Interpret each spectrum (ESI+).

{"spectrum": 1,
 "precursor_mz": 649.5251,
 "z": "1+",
 "peak_list": {"81.070": [53, "C6H9+"], "83.086": [39, "C6H11+"], "85.065": [4, "C5H9O+"], "85.101": [6, "C6H13+"], "95.086": [57, "C7H11+"], "97.101": [55, "C7H13+"], "109.101": [42, "C8H13+"], "111.117": [32, "C8H15+"], "121.101": [9, "C9H13+"], "123.117": [22, "C9H15+"], "125.132": [13, "C9H17+"], "135.117": [11, "C10H15+"], "137.133": [12, "C10H17+"], "139.148": [6, "C10H19+"], "151.149": [6, "C11H19+"], "165.164": [4, "C12H21+"], "407.424": 7, "415.430": 48, "433.441": 100, "451.452": [15, "C30H59O2+"], "469.462": [5, "C30H61O3+"], "487.472": [7, "C30H63O4+"]}}
Annotation: The ion is C36H73O9+. Class: Fatty Acyls. (p = 0.99). Eluted at 692 s.

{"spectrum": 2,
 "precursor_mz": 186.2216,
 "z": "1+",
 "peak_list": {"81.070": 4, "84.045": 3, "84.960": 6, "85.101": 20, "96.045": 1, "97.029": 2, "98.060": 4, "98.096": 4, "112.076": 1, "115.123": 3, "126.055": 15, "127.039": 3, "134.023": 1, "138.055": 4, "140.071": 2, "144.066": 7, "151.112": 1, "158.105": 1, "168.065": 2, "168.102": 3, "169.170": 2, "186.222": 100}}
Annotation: The ion is C12H28N+. Eluted at 517 s.

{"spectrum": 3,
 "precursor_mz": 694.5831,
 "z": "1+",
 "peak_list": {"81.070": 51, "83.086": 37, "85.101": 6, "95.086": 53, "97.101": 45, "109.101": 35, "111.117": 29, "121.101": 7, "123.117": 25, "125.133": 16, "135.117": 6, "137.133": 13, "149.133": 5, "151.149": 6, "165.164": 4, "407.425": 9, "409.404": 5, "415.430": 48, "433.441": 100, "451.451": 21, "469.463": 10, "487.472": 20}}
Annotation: Low-mass fragments fit 151.149 C11H19+, 149.133 C11H17+, 137.133 C10H17+, 135.117 C10H15+, 125.133 C9H17+, 123.117 C9H15+, 121.101 C9H13+, 111.117 C8H15+, 109.101 C8H13+, 97.101 C7H13+, 95.086 C7H11+, 85.101 C6H13+, 83.086 C6H11+, 81.070 C6H9+. No confident formula. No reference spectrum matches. Eluted at 693 s.

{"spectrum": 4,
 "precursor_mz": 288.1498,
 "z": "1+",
 "peak_list": {"85.029": 9, "92.050": [3, "C6H6N+"], "94.065": [5, "C6H8N+"], "121.101": 2, "165.091": 3, "174.149": 4, "176.107": 12, "193.086": 4, "195.092": [64, "C13H11N2+ (loss of C6H7N)"], "197.117": 3, "207.138": 2, "211.096": 2, "221.117": 3, "225.112": 2, "235.133": 4, "239.092": 2, "253.107": 3, "253.144": 4, "256.080": 4, "271.117": 3, "271.153": 3, "288.150": [100, "C19H18N3+ precursor"]}}
Annotation: Tentatively C.I. Basic Red 9, N=C1C=CC(=C(c2ccc(N)cc2)c2ccc(N)cc2)C=C1 (C19H17N3, [M+H]+). (p = 0.62). Eluted at 382 s.
Chance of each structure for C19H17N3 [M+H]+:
C.I. Basic Red 9, N=C1C=CC(=C(c2ccc(N)cc2)c2ccc(N)cc2)C=C1 0.62
N=C1C=CC(=C(c2cccc(N)c2)c2cccc(N)c2)C=C1 0.04
other 0.34

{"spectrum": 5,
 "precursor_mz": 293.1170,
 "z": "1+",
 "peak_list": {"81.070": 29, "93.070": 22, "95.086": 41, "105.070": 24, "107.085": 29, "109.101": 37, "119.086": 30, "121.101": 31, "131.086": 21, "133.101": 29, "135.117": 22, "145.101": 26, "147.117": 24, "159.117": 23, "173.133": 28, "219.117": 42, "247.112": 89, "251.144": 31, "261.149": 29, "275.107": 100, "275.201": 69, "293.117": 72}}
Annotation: The ion is C19H17O3+. Eluted at 608 s.

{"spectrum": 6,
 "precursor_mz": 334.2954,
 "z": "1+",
 "peak_list": {"88.076": [5, "C4H10NO+"], "102.091": [5, "C5H12NO+"], "132.102": [3, "C6H14NO2+"], "146.118": [4, "C7H16NO2+"], "221.153": 1, "228.232": [43, "C14H30NO+"], "253.104": 1, "272.259": [29, "C16H34NO2+ (loss of C2H6O2)"], "299.164": 1, "316.194": 2, "316.286": 4, "317.138": 2, "317.175": 3, "334.296": [100, "C18H40NO4+ precursor"]}}
Annotation: Tentatively 2-[2-[decyl-[2-(2-hydroxyethoxy)ethyl]amino]ethoxy]ethanol, CCCCCCCCCCN(CCOCCO)CCOCCO or a related isomer (C18H39NO4, [M+H]+). (p = 0.51). Eluted at 439 s.
Chance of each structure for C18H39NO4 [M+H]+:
2-[2-[decyl-[2-(2-hydroxyethoxy)ethyl]amino]ethoxy]ethanol, CCCCCCCCCCN(CCOCCO)CCOCCO 0.35
other 0.65

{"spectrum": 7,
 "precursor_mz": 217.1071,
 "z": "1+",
 "peak_list": {"80.948": 8, "81.070": [5, "C6H9+"], "83.049": [19, "C5H7O+"], "89.060": [9, "C4H9O2+"], "93.070": [6, "C7H9+"], "95.085": [5, "C7H11+"], "101.060": [15, "C5H9O2+"], "107.085": [6, "C8H11+"], "111.044": [55, "C6H7O2+"], "121.101": [7, "C9H13+ (loss of CH4O5)"], "127.075": [6, "C7H11O2+ (loss of C3H6O3)"], "129.055": [21, "C6H9O3+ (loss of C4H8O2)"], "135.080": [5, "C9H11O+ (loss of CH6O4)"], "143.086": 5, "155.070": [100, "C8H11O3+ (loss of C2H6O2)"], "157.101": 5, "171.080": 6, "171.117": 11, "173.081": [84, "C8H13O4+ (loss of C2H4O)"], "199.096": [8, "C10H15O4+ (loss of H2O)"], "199.112": 6, "217.107": [71, "C10H17O5+ precursor"]}}
Annotation: Tentatively Lactone G (AA-DEG), O=C1CCCCC(=O)OCCOCCO1 or a related isomer (C10H16O5, [M+H]+). (p = 0.60). Eluted at 845 s.
Chance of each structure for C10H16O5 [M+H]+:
Lactone G (AA-DEG), O=C1CCCCC(=O)OCCOCCO1 0.30
other 0.70

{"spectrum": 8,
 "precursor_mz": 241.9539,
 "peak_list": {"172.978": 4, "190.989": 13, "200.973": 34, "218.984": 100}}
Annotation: Likely inorganic or metal-containing ion. (p = 0.80). Eluted at 35 s.

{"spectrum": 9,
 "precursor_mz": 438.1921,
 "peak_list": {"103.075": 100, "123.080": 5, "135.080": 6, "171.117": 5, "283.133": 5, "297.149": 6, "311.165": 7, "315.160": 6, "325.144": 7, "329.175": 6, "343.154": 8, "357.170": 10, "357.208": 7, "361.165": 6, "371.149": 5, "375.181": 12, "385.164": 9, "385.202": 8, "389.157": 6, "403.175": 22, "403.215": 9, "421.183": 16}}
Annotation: Low-mass fragments fit 171.117 C13H15+, 135.080 C9H11O+, 103.075 C5H11O2+. No confident formula. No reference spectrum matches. Eluted at 444 s.

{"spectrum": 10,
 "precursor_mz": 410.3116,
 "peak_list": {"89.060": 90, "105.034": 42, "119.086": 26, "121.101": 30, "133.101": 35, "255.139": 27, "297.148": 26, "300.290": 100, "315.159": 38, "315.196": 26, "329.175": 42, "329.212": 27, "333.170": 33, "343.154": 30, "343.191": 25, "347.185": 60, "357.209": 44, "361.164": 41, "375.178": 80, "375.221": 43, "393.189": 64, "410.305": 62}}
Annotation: Low-mass fragments fit 133.101 C10H13+, 121.101 C9H13+, 119.086 C9H11+, 89.060 C4H9O2+. Often a marker: 89.060 (polyethylene glycol unit); isomers are possible. No confident formula. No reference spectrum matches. Eluted at 523 s.

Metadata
Source given for the study: environmental samples
Acquired on: Q Exactive
Study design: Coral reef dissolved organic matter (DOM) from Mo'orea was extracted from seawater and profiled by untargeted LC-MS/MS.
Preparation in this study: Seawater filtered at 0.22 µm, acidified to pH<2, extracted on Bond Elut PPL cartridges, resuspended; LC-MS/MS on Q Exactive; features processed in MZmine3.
Material: seawater DOM (PPL extract)
Setting: coral reef, Mo'orea
Method: Q Exactive LC-MS/MS, PPL extract
Study: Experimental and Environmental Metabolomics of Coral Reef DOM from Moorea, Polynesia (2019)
